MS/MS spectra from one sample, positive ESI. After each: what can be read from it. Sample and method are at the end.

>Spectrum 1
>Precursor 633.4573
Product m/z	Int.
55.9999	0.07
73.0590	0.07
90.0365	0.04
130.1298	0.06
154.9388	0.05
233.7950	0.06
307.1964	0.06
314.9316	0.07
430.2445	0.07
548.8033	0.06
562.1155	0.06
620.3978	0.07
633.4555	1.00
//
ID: Ion formula probably C32H66NaO10+. Another ion of the same compound would help confirm this. Collision energy 20.

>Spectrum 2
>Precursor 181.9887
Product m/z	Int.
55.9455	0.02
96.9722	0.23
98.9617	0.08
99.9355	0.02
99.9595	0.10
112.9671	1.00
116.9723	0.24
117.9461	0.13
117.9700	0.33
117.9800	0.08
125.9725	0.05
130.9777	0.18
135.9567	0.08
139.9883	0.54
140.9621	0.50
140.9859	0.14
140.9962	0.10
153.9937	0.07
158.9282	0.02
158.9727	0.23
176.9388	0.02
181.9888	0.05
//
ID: Reads as inorganic or metal-containing ion. Confidence 0.80. Collision energy 20.

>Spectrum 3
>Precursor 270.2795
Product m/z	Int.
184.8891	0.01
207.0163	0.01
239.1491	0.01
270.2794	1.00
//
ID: Ion formula probably C17H36NO+. Collision energy 10.

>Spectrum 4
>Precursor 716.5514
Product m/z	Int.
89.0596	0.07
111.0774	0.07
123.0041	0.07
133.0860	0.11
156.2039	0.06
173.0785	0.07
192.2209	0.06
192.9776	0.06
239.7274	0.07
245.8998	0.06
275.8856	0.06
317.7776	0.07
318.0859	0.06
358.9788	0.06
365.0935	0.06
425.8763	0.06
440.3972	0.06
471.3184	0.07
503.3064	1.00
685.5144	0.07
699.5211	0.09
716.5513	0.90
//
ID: Ion C36H78NO12+, likely [M+NH4]+ of C36H74O12; structure open. Class: Organooxygen compounds. A better scan would help confirm this. Confidence 0.86. Collision energy 10.
Ranked candidates for C36H74O12 [M+NH4]+: CCCCCCCCCCCCCCOCCOCCOCCOCCOCCOCCOCCOCCOCCOCCOCCO, p=0.25; not listed, p=0.75
Fragment ions: 716.5513 C36H78NO12+ (precursor); 503.3064 C22H47O12+; 471.3184 C22H47O10+; 133.0860 C6H13O3+; 89.0596 C4H9O2+

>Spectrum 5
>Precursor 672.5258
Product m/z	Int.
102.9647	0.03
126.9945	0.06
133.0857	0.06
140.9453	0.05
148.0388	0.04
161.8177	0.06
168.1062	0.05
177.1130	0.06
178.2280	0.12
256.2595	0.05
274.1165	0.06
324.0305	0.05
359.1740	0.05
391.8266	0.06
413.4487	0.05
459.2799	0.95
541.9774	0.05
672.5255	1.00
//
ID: Ion formula probably C34H74NO11+. A better scan would help confirm this. Confidence 0.73. Collision energy 10.
Ranked candidates for C34H70O11 [M+NH4]+: CCCCCCCCCCCCCCOCCOCCOCCOCCOCCOCCOCCOCCOCCOCCO, p=0.11; CCCCCCCOCCOCCOCCOCCOCCOCCOCCOCCOCCOCCOCCCCCCC, p=0.03; CCCCCCCCOCCOCCOCCOCCOCCOCCOCCOCCOCCOCCOCCCCCC, p=0.03; not listed, p=0.83
Fragment ions: 672.5255 C34H74NO11+ (precursor); 459.2799 C20H43O11+; 177.1130 C8H17O4+; 133.0857 C6H13O3+

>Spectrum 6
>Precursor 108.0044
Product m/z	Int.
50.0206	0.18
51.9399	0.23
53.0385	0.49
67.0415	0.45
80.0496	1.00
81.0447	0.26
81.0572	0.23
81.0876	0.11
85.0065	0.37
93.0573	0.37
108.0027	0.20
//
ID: No confident match or formula. Collision energy 20.

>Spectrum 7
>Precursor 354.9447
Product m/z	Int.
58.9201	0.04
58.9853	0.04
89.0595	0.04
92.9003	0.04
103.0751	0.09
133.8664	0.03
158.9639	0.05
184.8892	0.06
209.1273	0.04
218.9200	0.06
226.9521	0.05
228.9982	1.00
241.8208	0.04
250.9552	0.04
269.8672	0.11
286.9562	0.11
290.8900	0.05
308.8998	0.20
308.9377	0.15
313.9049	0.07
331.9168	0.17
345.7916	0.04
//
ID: Reads as inorganic or metal-containing ion. Confidence 0.80. Collision energy 15.

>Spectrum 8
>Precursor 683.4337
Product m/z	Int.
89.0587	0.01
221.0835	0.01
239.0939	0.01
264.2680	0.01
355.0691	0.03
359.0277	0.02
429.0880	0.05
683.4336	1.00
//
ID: Reads as siloxane background ion. Confidence 0.95. Collision energy 20.

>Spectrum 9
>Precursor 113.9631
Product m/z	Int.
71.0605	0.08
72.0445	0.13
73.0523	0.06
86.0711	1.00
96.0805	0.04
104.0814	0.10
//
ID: No confident match or formula. Collision energy 25.

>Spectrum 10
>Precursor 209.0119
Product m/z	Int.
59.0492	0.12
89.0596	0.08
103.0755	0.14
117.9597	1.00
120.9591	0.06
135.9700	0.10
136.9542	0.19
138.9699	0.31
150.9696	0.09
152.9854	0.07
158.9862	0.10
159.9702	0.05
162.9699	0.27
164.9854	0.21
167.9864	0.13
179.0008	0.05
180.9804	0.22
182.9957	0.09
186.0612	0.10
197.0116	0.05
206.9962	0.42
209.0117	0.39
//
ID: Reads as inorganic or metal-containing ion. Confidence 0.80. Collision energy 20.

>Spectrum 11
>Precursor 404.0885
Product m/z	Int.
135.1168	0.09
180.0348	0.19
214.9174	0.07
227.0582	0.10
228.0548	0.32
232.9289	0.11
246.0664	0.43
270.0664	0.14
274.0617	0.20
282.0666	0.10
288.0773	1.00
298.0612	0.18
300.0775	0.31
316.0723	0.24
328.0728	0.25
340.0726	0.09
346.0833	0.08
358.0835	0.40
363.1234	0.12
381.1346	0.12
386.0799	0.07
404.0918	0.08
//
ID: Precursor loses CH2O2 to 358.0835. Low-mass fragments fit 135.1168 C10H15+. Collision energy 25.

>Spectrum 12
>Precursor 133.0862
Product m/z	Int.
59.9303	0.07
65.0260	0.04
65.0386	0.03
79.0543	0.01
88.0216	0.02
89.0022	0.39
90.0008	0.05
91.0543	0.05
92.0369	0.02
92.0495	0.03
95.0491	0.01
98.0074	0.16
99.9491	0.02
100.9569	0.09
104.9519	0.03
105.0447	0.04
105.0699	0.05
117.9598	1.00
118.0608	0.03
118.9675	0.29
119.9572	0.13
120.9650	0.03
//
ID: Ion formula probably C6H13O3+. May be an in-source fragment. Some main peaks are unassigned, so the spectrum may be mixed. Collision energy 40.

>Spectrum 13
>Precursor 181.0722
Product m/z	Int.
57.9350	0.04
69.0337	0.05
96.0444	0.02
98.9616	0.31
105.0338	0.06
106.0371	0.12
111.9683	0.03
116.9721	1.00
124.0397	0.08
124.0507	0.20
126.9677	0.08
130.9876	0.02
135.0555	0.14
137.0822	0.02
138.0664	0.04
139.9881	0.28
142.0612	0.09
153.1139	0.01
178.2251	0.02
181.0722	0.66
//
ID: Ion formula C7H9N4O2+; adduct and structure open. Some main peaks are unassigned, so the spectrum may be mixed. Collision energy 25.

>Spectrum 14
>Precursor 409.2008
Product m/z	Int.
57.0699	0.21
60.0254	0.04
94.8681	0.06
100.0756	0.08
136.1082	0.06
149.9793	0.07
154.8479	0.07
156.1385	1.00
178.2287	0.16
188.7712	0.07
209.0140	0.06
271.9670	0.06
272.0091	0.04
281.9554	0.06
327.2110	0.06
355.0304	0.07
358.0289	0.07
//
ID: [M+H]+ of C18H36N2O2S3; best candidate, uncertain: S-(dibutylcarbamoyldisulfanyl) N,N-dibutylcarbamothioate, CCCCN(CCCC)C(=O)SSSC(=O)N(CCCC)CCCC. A better scan would help confirm this. Confidence 0.60. Collision energy 20.
Ranked candidates for C18H36N2O2S3 [M+H]+: S-(dibutylcarbamoyldisulfanyl) N,N-dibutylcarbamothioate, CCCCN(CCCC)C(=O)SSSC(=O)N(CCCC)CCCC, p=0.60; not listed, p=0.40
Fragment ions: 327.2110 C17H31N2O2S+; 156.1385 C9H18NO+; 100.0756 C5H10NO+; 57.0699 C4H9+

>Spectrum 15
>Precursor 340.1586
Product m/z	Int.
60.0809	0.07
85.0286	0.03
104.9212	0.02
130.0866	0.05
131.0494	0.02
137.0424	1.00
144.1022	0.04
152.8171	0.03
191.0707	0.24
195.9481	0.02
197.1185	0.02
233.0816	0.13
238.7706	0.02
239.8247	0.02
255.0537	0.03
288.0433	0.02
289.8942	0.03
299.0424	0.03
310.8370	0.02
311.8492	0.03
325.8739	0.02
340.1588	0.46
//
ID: Ion C17H26NO4S+, likely [M]+ of C17H26NO4S; structure open. Confidence 0.75. Collision energy 25.
Ranked candidates for C17H26NO4S [M]+: CSC(CC(=O)OC(CC(=O)O)C[N+](C)(C)C)c1ccccc1 (in silico), p=0.16; not listed, p=0.84
Fragment ions: 340.1588 C17H26NO4S+ (precursor); 233.0816 C13H13O4+; 191.0707 C11H11O3+; 137.0424 C8H9S+; 130.0866 C6H12NO2+; 60.0809 C3H10N+

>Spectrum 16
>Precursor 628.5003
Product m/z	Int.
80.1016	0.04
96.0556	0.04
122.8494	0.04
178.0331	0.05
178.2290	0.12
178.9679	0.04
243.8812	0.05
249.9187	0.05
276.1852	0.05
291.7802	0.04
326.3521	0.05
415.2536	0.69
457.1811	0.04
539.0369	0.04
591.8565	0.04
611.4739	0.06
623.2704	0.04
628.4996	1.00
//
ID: Ion C32H70NO10+, likely [M+NH4]+ of C32H66O10; structure open. A better scan would help confirm this. Confidence 0.86. Collision energy 10.
Ranked candidates for C32H66O10 [M+NH4]+: CCCCCCCCCCCCCCOCCOCCOCCOCCOCCOCCOCCOCCOCCO, p=0.31; CCCCCCCCCCCCC(C)OCCOCCOCCOCCOCCOCCOCCOCCOCCO (in silico), p=0.03; not listed, p=0.66
Fragment ions: 628.4996 C32H70NO10+ (precursor); 611.4739 C32H67O10+; 415.2536 C18H39O10+

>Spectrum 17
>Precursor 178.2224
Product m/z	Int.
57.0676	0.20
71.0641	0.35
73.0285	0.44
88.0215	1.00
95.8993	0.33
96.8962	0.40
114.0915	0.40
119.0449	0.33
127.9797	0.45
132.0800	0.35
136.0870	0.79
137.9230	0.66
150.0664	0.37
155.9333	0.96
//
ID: No confident match or formula. Collision energy 30.

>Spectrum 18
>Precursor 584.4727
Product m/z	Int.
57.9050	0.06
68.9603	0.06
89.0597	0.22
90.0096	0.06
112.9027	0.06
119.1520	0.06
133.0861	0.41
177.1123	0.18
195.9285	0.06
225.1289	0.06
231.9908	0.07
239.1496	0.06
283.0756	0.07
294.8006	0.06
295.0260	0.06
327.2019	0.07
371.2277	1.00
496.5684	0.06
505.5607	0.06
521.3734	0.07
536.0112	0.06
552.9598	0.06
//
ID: Ion C30H66NO9+, likely [M+NH4]+ of C30H62O9; structure open. Confidence 0.75. Collision energy 20.
Ranked candidates for C30H62O9 [M+NH4]+: CCCCCCCCCCCCCCOCCOCCOCCOCCOCCOCCOCCOCCO, p=0.43; CCCCCCCCCCCCC(C)OCCOCCOCCOCCOCCOCCOCCOCCO (in silico), p=0.05; not listed, p=0.52
Fragment ions: 371.2277 C16H35O9+; 327.2019 C14H31O8+; 239.1496 C10H23O6+; 177.1123 C8H17O4+; 133.0861 C6H13O3+; 89.0597 C4H9O2+

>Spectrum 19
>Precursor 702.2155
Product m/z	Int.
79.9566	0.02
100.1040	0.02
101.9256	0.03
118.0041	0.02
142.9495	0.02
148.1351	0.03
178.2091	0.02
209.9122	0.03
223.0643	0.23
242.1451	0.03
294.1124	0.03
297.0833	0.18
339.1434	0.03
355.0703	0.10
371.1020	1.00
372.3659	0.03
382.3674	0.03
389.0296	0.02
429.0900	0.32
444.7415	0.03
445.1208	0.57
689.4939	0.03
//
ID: Reads as siloxane background ion. Confidence 0.95. Collision energy 10.

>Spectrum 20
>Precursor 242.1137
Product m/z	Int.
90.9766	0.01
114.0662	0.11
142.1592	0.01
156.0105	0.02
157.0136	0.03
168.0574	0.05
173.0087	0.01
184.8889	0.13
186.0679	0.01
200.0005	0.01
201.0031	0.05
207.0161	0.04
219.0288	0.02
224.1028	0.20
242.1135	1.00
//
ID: Ion formula C10H16N3O4+; adduct and structure open. A better scan would help confirm this. Collision energy 20.

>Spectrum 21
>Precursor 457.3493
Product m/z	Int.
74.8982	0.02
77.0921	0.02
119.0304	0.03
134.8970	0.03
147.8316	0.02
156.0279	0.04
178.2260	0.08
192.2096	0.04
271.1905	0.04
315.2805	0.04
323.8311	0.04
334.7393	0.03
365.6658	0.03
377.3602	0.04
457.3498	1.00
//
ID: Ion formula probably C24H50NaO6+. Another ion of the same compound would help confirm this. Collision energy 20.

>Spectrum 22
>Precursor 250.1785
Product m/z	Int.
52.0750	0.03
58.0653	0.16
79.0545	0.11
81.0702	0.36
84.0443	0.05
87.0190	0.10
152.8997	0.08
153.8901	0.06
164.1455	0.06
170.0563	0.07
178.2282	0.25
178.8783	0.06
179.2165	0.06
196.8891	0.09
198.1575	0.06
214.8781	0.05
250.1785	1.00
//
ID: Low-mass fragments fit 84.0443 C4H6NO+, 81.0702 C6H9+, 79.0545 C6H7+, 58.0653 C3H8N+. Collision energy 20.

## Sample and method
Study organism: Homo sapiens
Study: Recurrent unidentified spectra of human urine (consensus spectra)
